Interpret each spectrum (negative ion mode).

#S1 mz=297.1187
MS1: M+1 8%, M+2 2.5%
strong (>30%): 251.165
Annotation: Composition C11H21O9-; not identified further. A better scan would help confirm this. Some main peaks are unassigned, so the spectrum may be mixed. RT 1404 s. CE 35.

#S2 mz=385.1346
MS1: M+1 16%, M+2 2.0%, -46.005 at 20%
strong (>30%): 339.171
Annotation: Composition C14H25O12-; not identified further. This ion alone may not settle the call. Some main peaks are unassigned, so the spectrum may be mixed. RT 1450 s. CE 35.

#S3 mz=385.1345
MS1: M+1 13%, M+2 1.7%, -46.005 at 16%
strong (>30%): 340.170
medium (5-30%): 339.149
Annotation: Composition C14H25O12-; not identified further. This ion alone may not settle the call. Some main peaks are unassigned, so the spectrum may be mixed. RT 1396 s. CE 35.

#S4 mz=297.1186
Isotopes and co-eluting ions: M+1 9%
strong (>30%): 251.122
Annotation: Composition C11H21O9-; not identified further. A better scan would help confirm this. Some main peaks are unassigned, so the spectrum may be mixed. RT 1402 s. CE 35.

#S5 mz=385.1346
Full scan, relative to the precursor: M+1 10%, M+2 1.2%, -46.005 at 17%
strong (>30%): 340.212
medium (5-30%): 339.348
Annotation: Composition C14H25O12-; not identified further. This ion alone may not settle the call. Some main peaks are unassigned, so the spectrum may be mixed. RT 1491 s. CE 35.

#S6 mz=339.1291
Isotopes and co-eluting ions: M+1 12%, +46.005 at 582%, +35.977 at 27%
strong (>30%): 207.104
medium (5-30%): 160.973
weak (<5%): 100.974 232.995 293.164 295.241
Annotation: Composition C13H23O10-; not identified further. A better scan would help confirm this. RT 1404 s. CE 35.

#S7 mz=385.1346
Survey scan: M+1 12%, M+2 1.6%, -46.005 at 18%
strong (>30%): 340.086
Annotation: Composition C14H25O12-; not identified further. This ion alone may not settle the call. Some main peaks are unassigned, so the spectrum may be mixed. RT 1398 s. CE 35.

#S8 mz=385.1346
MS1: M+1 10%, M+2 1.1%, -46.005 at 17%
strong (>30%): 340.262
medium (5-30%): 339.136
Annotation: Composition C14H25O12-; not identified further. This ion alone may not settle the call. Some main peaks are unassigned, so the spectrum may be mixed. RT 1490 s. CE 35.

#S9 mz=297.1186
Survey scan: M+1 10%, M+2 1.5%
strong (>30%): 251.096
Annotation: Composition C11H21O9-; not identified further. A better scan would help confirm this. Some main peaks are unassigned, so the spectrum may be mixed. RT 1400 s. CE 35.

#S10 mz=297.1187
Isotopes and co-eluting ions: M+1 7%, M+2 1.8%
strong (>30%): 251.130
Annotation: Composition C11H21O9-; not identified further. A better scan would help confirm this. Some main peaks are unassigned, so the spectrum may be mixed. RT 1386 s. CE 35.

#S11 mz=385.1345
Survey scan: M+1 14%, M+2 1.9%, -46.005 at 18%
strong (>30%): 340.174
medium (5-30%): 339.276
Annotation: Composition C14H25O12-; not identified further. This ion alone may not settle the call. Some main peaks are unassigned, so the spectrum may be mixed. RT 1400 s. CE 35.

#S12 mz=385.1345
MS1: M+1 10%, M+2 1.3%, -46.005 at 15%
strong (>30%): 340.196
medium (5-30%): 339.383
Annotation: Composition C14H25O12-; not identified further. This ion alone may not settle the call. Some main peaks are unassigned, so the spectrum may be mixed. RT 1348 s. CE 35.

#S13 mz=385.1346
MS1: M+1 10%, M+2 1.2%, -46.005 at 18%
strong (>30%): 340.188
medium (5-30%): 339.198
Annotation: Composition C14H25O12-; not identified further. This ion alone may not settle the call. Some main peaks are unassigned, so the spectrum may be mixed. RT 1488 s. CE 35.

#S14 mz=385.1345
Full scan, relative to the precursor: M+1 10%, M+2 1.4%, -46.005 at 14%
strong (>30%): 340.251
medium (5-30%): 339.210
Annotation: Composition C14H25O12-; not identified further. This ion alone may not settle the call. Some main peaks are unassigned, so the spectrum may be mixed. RT 1346 s. CE 35.

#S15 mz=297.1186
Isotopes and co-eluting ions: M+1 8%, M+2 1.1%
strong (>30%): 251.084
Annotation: Composition C11H21O9-; not identified further. A better scan would help confirm this. Some main peaks are unassigned, so the spectrum may be mixed. RT 1389 s. CE 35.

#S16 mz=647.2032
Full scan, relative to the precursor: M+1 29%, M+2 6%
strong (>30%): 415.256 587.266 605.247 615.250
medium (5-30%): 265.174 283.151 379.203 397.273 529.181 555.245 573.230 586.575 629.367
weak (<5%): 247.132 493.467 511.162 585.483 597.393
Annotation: Ion formula probably C24H39O20-. A better scan would help confirm this. Some main peaks are unassigned, so the spectrum may be mixed. RT 1483 s. CE 35.

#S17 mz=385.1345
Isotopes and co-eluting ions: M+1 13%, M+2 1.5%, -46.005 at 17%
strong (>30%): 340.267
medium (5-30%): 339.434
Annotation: Ion formula probably C14H25O12-. This ion alone may not settle the call. Some main peaks are unassigned, so the spectrum may be mixed. RT 1405 s. CE 35.

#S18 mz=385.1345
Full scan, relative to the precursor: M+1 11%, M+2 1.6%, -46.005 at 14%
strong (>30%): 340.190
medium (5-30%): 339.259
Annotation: Ion formula probably C14H25O12-. This ion alone may not settle the call. Some main peaks are unassigned, so the spectrum may be mixed. RT 1351 s. CE 35.

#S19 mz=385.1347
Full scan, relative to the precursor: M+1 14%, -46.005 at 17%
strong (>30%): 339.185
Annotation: Composition C14H25O12-; not identified further. This ion alone may not settle the call. Some main peaks are unassigned, so the spectrum may be mixed. RT 1442 s. CE 35.

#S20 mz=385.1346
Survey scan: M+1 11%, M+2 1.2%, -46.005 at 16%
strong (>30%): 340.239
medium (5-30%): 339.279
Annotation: Composition C14H25O12-; not identified further. This ion alone may not settle the call. Some main peaks are unassigned, so the spectrum may be mixed. RT 1487 s. CE 35.

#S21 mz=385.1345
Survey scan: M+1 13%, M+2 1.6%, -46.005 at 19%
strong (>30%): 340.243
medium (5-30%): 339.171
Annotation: Ion formula probably C14H25O12-. This ion alone may not settle the call. Some main peaks are unassigned, so the spectrum may be mixed. RT 1407 s. CE 35.

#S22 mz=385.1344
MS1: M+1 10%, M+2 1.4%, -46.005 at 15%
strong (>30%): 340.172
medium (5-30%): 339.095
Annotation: Composition C14H25O12-; not identified further. This ion alone may not settle the call. Some main peaks are unassigned, so the spectrum may be mixed. RT 1344 s. CE 35.

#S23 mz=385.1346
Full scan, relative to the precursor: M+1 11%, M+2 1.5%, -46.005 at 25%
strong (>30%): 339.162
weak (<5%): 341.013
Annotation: Composition C14H25O12-; not identified further. This ion alone may not settle the call. Some main peaks are unassigned, so the spectrum may be mixed. RT 1440 s. CE 35.

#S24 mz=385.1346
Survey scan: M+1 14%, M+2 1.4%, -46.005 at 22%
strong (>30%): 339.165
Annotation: Composition C14H25O12-; not identified further. This ion alone may not settle the call. Some main peaks are unassigned, so the spectrum may be mixed. RT 1445 s. CE 35.

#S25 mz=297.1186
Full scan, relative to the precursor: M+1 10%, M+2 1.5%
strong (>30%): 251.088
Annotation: Composition C11H21O9-; not identified further. A better scan would help confirm this. Some main peaks are unassigned, so the spectrum may be mixed. RT 1391 s. CE 35.

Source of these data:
Listed for the study as a whole: Petroselinum crispum, blank sample
Instrument: LTQ-FT (Thermo Fisher Scientific)
Sample metadata: cultivar: Paramount; treatment: cultivation shelf grown; tissue: shoot; organism: Petroselinum crispum
Project: LC-MS analysis of parsley
Repository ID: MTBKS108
